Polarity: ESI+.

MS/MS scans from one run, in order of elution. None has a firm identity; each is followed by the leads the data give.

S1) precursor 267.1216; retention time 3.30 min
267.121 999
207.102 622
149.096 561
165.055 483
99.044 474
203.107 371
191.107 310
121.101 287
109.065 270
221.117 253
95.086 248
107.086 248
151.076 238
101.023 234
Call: Ion formula probably C12H20NaO5+. This scan alone may not settle the call.

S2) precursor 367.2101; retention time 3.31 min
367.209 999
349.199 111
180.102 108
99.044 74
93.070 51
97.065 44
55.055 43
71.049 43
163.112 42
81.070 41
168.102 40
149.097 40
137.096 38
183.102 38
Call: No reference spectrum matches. Formula: undetermined. Mass differences fit H2O to 349.199. Fragments with one fitting formula: 163.112 C11H15O+, 149.097 C10H13O+, 99.044 C5H7O2+, 97.065 C6H9O+, 93.070 C7H9+, 81.070 C6H9+, 71.049 C4H7O+, 55.055 C4H7+.

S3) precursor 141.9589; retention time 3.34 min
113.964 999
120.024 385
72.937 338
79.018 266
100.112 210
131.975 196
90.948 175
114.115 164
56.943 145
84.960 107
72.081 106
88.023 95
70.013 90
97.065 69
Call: Reads as iron adduct ion (FeC3H4NO2+).

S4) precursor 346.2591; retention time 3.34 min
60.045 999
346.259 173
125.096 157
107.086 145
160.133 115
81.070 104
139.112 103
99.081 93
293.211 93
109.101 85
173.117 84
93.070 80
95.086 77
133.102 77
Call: Ion formula probably C18H36NO5+. This scan alone may not settle the call.

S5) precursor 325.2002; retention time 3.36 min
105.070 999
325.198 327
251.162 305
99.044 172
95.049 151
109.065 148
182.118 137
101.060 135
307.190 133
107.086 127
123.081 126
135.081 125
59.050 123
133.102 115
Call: Ion formula probably C18H29O5+. This scan alone may not settle the call.

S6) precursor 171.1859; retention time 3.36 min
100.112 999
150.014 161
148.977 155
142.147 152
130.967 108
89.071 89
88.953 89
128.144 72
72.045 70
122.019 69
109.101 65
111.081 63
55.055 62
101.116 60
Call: Ion C10H23N2+, likely [M+H]+ of C10H22N2; structure open. This scan alone may not settle the call.

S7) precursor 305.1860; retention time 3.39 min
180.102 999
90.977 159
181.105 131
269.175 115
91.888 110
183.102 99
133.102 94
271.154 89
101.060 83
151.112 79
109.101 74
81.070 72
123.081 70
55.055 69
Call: Ion formula probably C17H25N2O3+.

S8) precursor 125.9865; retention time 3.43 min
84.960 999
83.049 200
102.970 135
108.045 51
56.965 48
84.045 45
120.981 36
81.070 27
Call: Reads as calcium adduct ion (CaC3H4NO2+).
